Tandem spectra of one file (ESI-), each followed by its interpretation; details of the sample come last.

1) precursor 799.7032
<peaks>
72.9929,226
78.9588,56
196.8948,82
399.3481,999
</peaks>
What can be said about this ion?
Ion formula probably C48H95O8-.
Assigned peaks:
- 72.9929 C2HO3-
- 399.3481 C24H47O4-

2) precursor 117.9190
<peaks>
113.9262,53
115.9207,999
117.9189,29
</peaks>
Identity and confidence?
Reads as inorganic or metal-containing ion. This scan alone may not settle the call.

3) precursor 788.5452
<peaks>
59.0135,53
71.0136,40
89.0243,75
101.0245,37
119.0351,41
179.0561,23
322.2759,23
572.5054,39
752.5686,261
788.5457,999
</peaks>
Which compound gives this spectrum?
C43H79ClNO9-; most likely C43H79NO9 as [M+Cl]-. No structure assigned.
Assigned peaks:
- 59.0135 C2H3O2-
- 71.0136 C3H3O2-
- 89.0243 C3H5O3-
- 101.0245 C4H5O3-
- 119.0351 C4H7O4-
- 179.0561 C6H11O6-
- 322.2759 C20H36NO2-
- 572.5054 C37H66NO3-
- 752.5686 C43H78NO9- (HCl lost)
- 788.5457 precursor

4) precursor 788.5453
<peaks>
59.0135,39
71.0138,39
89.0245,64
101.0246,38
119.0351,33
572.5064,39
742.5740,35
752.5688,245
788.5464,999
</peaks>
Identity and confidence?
C43H79ClNO9-; most likely C43H79NO9 as [M+Cl]-. No structure assigned.
Assigned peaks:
- 59.0135 C2H3O2-
- 71.0138 C3H3O2-
- 89.0245 C3H5O3-
- 101.0246 C4H5O3-
- 119.0351 C4H7O4-
- 572.5064 C37H66NO3-
- 752.5688 C43H78NO9- (HCl lost)
- 788.5464 precursor

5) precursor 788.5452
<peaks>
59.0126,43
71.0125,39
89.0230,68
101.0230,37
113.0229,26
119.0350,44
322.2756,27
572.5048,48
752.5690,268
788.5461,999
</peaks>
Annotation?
C43H79ClNO9-; most likely C43H79NO9 as [M+Cl]-. No structure assigned.
Assigned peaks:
- 119.0350 C4H7O4-
- 322.2756 C20H36NO2-
- 572.5048 C37H66NO3-
- 752.5690 C43H78NO9- (HCl lost)
- 788.5461 precursor

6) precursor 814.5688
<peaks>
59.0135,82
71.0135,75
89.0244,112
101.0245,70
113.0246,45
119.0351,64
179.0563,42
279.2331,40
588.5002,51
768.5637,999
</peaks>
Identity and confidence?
Ion formula probably C44H80NO12-.
Assigned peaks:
- 59.0135 C2H3O2-
- 71.0135 C3H3O2-
- 89.0244 C3H5O3-
- 101.0245 C4H5O3-
- 113.0246 C5H5O3-
- 119.0351 C4H7O4-
- 179.0563 C6H11O6-
- 279.2331 C18H31O2-
- 588.5002 C37H66NO4-
- 768.5637 C43H78NO10- (CH2O2 lost)

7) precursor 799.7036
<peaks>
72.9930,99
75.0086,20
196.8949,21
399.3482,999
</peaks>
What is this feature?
Ion formula probably C48H95O8-.
Assigned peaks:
- 72.9930 C2HO3-
- 399.3482 C24H47O4-

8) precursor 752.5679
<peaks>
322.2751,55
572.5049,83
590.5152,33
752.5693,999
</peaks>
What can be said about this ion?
Likely the lipid HexCer 37:3;O3 (C43H79NO9, [M-H]-).
Assigned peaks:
- 322.2751 C20H36NO2-
- 572.5049 C37H66NO3-
- 590.5152 C37H68NO4-
- 752.5693 precursor

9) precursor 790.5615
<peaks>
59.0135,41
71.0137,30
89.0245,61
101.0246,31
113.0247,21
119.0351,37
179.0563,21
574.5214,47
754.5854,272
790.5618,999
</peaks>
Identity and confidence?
Likely the lipid HexCer 37:2;O3 (C43H81NO9, [M+Cl]-).
Assigned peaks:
- 59.0135 C2H3O2-
- 71.0137 C3H3O2-
- 89.0245 C3H5O3-
- 101.0246 C4H5O3-
- 113.0247 C5H5O3-
- 119.0351 C4H7O4-
- 179.0563 C6H11O6-
- 574.5214 C37H68NO3-
- 754.5854 C43H80NO9- (HCl lost)
- 790.5618 precursor

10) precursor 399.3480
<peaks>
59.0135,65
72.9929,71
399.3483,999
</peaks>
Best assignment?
Ion formula probably C24H47O4-.
Assigned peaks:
- 59.0135 C2H3O2-
- 72.9929 C2HO3-
- 399.3483 precursor

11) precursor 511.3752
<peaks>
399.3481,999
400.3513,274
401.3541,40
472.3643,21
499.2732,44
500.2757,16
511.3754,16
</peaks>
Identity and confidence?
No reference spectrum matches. Tentative formulas, best first: C28H51N2O6- (score 0.48, explains 61%).

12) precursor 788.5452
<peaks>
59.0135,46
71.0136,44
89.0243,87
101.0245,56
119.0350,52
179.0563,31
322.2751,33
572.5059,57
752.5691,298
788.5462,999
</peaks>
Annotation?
C43H79ClNO9-; most likely C43H79NO9 as [M+Cl]-. No structure assigned.
Assigned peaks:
- 59.0135 C2H3O2-
- 71.0136 C3H3O2-
- 89.0243 C3H5O3-
- 101.0245 C4H5O3-
- 119.0350 C4H7O4-
- 179.0563 C6H11O6-
- 322.2751 C20H36NO2-
- 572.5059 C37H66NO3-
- 752.5691 C43H78NO9- (HCl lost)
- 788.5462 precursor

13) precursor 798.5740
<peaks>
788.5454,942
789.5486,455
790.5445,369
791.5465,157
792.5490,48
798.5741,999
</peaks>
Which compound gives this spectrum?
The ion is C44H80NO11-. This scan alone may not settle the call. Much of the strong signal is not assigned to this ion.

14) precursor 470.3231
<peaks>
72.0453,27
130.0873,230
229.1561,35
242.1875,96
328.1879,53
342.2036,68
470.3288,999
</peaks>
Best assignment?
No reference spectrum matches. Tentative formulas, best first: C24H44N3O6- (score 0.82, explains 100%). If right, neutral C24H45N3O6, [M-H]-. Assuming C24H44N3O6-: peaks explained: 342.2036 C16H28N3O5-, 328.1879 C15H26N3O5-, 242.1875 C12H24N3O2-, 229.1561 C11H21N2O3-, 130.0873 C6H12NO2-, 72.0453 C3H6NO-.

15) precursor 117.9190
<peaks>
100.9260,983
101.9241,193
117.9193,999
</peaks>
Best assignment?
Reads as inorganic or metal-containing ion. This scan alone may not settle the call.
